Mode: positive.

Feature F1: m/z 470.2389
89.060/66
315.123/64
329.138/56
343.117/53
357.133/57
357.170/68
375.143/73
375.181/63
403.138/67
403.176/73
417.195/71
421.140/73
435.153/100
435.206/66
Likely formula C23H32O9 ([M+NH4]+, ion C23H36NO9+). RT 6.9 min.

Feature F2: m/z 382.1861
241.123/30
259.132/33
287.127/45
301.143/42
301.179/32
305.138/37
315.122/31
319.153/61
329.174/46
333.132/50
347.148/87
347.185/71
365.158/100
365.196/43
Likely formula C19H24O7 ([M+NH4]+, ion C19H28NO7+). RT 6.8 min.

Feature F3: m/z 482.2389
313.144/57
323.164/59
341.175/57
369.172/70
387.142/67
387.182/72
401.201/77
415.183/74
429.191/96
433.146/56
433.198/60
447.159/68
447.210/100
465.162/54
Likely formula C24H32O9 ([M+NH4]+, ion C24H36NO9+). RT 6.8 min.

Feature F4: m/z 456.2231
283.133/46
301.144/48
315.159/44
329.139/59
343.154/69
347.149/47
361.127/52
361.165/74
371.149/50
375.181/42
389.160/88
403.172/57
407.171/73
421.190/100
Likely formula C22H30O9 ([M+NH4]+, ion C22H34NO9+). Confidence 0.98. RT 6.9 min.
Fragment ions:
- 315.159 C19H23O4+
- 329.139 C19H21O5+
- 343.154 C20H23O5+
- 347.149 C19H23O6+
- 361.165 C20H25O6+ (C2H9NO3 lost)
- 371.149 C21H23O6+ (CH11NO3 lost)
- 375.181 C21H27O6+ (CH7NO3 lost)
- 389.160 C21H25O7+ (CH9NO2 lost)
- 407.171 C21H27O8+ (CH7NO lost)

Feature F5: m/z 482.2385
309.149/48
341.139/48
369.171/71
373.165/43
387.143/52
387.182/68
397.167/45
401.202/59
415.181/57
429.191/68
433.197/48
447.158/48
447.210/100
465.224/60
The ion is C24H36NO9+. RT 6.9 min.

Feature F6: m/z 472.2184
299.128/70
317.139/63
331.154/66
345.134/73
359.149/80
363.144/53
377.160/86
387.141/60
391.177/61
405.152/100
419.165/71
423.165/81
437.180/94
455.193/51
Likely formula C22H30O10 ([M+NH4]+, ion C22H34NO10+). Confidence 0.90. RT 6.9 min.
Fragment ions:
- 331.154 C19H23O5+
- 345.134 C19H21O6+
- 359.149 C20H23O6+
- 363.144 C19H23O7+
- 377.160 C20H25O7+ (C2H9NO3 lost)
- 423.165 C21H27O9+ (CH7NO lost)
- 437.180 C22H29O9+ (H2O + NH3 lost)
- 455.193 C22H31O10+ (NH3 lost)

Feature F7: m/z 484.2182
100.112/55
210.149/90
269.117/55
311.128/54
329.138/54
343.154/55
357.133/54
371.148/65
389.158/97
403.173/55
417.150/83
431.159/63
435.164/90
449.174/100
The ion is C23H34NO10+. RT 6.8 min.

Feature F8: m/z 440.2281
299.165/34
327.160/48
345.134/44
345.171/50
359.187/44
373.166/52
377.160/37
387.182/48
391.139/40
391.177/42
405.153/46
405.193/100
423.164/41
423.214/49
Likely formula C22H30O8 ([M+NH4]+, ion C22H34NO8+). RT 6.9 min.

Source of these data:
Source given for the study: Ocean Environmental Samples
Instrument: Q Exactive
Method: Q Exactive
Project: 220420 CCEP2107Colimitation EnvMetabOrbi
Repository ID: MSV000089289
